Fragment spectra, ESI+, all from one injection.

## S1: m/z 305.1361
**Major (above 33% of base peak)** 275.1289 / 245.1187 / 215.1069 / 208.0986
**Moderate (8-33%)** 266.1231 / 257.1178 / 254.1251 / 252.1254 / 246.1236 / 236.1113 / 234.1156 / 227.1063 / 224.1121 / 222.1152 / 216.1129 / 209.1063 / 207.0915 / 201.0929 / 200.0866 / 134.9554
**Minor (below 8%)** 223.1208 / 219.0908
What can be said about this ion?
Reads as calcium adduct ion (CaC12H24N3O2Na+). (p = 0.64). Eluted at 9.9 min.

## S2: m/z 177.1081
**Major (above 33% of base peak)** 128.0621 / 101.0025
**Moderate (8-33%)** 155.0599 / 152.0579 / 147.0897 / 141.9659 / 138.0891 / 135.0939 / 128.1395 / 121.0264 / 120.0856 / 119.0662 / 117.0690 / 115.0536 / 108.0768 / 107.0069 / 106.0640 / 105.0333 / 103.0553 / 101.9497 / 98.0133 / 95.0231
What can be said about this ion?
No annotation. Eluted at 9.3 min.

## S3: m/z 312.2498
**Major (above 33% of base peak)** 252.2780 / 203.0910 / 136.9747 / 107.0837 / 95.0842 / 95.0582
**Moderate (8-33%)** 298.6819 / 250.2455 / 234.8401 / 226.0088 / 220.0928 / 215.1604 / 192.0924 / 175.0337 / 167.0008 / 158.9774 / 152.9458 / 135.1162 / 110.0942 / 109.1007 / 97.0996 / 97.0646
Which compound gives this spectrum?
Ion formula probably C18H34NO3+. A better scan would help confirm this. Much of the strong signal is not assigned to this ion. Eluted at 9.8 min.

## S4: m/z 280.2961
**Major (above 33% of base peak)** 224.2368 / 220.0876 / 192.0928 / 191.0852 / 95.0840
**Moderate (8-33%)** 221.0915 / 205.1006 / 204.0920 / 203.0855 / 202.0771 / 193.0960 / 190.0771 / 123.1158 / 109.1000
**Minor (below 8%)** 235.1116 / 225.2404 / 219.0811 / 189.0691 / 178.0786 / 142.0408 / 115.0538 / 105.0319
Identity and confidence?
The ion is C19H38N+. A better scan would help confirm this. Much of the strong signal is not assigned to this ion. Eluted at 10.3 min.

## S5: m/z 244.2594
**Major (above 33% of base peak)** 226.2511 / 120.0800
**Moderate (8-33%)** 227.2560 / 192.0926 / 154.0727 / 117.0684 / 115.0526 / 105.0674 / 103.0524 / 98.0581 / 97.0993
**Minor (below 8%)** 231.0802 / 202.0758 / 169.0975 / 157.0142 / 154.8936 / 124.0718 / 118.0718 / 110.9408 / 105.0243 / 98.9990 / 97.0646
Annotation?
Ion formula probably C15H34NO+. A better scan would help confirm this. Eluted at 9.1 min.

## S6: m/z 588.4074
**Major (above 33% of base peak)** 588.4081 [C30H55N5NaO5+ (precursor)] / 133.0853 / 102.0662 [C3H8N3O+]
**Moderate (8-33%)** 177.1115 / 155.0987 / 146.0934 / 124.0799
**Minor (below 8%)** 560.4155 / 221.1374 / 199.1260 / 188.1039 / 168.1070 / 166.0900 / 157.1214 [C9H17O2+] / 144.0761 / 134.0887 / 131.0697 [C6H11O3+] / 117.0898 [C6H13O2+] / 115.0747 [C6H11O2+] / 113.0578 / 111.0715 / 99.0791 [C6H11O+]
What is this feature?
Tentatively Viscumamide, CCC(C)C1NC(=O)C(CC(C)C)NC(=O)C(C(C)CC)NC(=O)C(CC(C)C)NC(=O)C(CC(C)C)NC1=O or a related isomer (C30H55N5O5, [M+Na]+). Class: Carboxylic acids and derivatives. Another ion of the same compound would help confirm this. (p = 0.50). Eluted at 10.6 min.

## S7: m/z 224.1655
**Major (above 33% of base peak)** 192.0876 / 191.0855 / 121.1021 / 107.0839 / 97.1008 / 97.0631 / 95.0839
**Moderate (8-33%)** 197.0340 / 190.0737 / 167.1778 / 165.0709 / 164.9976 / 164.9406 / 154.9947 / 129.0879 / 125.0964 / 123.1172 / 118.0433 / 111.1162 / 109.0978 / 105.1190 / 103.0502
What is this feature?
Ion formula probably C13H22NO2+. A better scan would help confirm this. Much of the strong signal is not assigned to this ion. Eluted at 10.5 min.

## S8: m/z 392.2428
**Major (above 33% of base peak)** 330.2066 [C17H32NO3S+ (loss of C2H6O2)] / 166.0544 / 165.1032 / 150.0576 [C5H12NO2S+] / 149.0221 [C8H5O3+] / 147.0440 [C9H7O2+] / 133.0300 [C5H9O2S+] / 131.0852 [C10H11+] / 129.1019 / 107.0482 [C7H7O+] / 104.0509 [C4H10NS+]
**Moderate (8-33%)** 386.2993 / 378.6521 / 352.1908 / 351.6895 / 338.6827 / 330.1798 / 320.6702 / 303.6814 / 285.7163 / 144.0398 / 134.9534
What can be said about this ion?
Ion C19H38NO5S+, likely [M+H]+ of C19H37NO5S; structure open. Class: Carboxylic acids and derivatives. A better scan would help confirm this. (p = 0.90). Eluted at 9.2 min.
Candidates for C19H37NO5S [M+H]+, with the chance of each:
  CCCCCCCCCCCC(O)CC(=O)NC(CCS(C)=O)C(=O)O (in silico): 0.17
  none of these: 0.83

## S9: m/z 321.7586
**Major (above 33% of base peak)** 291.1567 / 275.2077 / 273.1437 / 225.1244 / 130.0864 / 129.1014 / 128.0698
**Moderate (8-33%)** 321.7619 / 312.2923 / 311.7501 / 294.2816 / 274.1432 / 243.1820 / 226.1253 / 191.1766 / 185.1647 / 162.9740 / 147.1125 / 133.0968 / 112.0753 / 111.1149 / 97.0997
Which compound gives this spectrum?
By mass alone: 111.1149 C8H15+, 97.0997 C7H13+. Eluted at 8.5 min.

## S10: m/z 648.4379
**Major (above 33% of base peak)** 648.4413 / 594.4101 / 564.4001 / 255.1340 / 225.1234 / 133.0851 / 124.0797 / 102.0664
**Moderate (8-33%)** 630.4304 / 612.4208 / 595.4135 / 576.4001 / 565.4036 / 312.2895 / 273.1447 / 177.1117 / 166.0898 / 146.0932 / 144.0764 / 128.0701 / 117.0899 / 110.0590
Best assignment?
Losses from the precursor: H2O to 630.4304, 2 H2O to 612.4208, 3 H2O to 594.4101. Eluted at 8.6 min.

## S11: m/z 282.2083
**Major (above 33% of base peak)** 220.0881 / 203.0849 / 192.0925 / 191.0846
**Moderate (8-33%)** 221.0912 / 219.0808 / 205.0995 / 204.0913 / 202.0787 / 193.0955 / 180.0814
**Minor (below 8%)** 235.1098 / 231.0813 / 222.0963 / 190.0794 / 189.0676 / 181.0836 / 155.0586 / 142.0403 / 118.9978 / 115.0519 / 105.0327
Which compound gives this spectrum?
Reads as calcium adduct ion (CaC15H32NO+). (p = 0.62). Eluted at 10.9 min.

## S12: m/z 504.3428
**Major (above 33% of base peak)** 504.3464 [C25H50N3O5S+ (precursor)] / 226.2170 [C14H28NO+] / 147.1124 [C6H15N2O2+] / 133.0853 / 130.0860 [C6H12NO2+] / 104.0518 [C4H10NS+] / 102.0664 [C3H8N3O+]
**Moderate (8-33%)** 330.2440 [C18H36NO2S+ (loss of C7H14N2O3)] / 282.2424 [C17H32NO2+] / 278.1554 / 227.2201 / 191.1783 [C14H23+] / 177.1126 / 146.0938 [C10H12N+] / 129.1013 / 124.0796
**Minor (below 8%)** 209.1895 [C14H25O+] / 148.1160 / 144.0749 [C5H10N3O2+] / 131.0698 [C6H11O3+] / 117.0905 [C6H13O2+] / 115.0746 [C6H11O2+]
Annotation?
Ion C25H50N3O5S+, likely [M+H]+ of C25H49N3O5S; structure open. Class: Polypeptides. A better scan would help confirm this. (p = 0.92). Eluted at 8.6 min.
Candidates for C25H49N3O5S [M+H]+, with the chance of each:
  CCCCCCCCCCCC(O)CC(=O)NC(CCSC)C(=O)NC(CCCCN)C(=O)O (in silico): 0.19
  none of these: 0.81

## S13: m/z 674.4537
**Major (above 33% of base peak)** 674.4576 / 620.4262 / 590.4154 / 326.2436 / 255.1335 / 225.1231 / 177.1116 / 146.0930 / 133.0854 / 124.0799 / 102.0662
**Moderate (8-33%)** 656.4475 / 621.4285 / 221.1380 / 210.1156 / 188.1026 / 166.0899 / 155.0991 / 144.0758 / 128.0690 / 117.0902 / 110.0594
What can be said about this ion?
Losses from the precursor: H2O to 656.4475, 3 H2O to 620.4262. Eluted at 8.9 min.

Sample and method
Organism: Photorhabdus or Xenorhabdus
Mass spectrometer: impact
Preparation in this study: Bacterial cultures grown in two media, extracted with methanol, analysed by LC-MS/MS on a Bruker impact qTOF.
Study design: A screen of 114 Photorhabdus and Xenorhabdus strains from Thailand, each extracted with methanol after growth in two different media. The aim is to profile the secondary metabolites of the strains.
Method: Bruker impact qTOF LC-MS/MS
Material: bacterial culture extract
Extract: methanol
Data set: PhotoXeno Thai screen
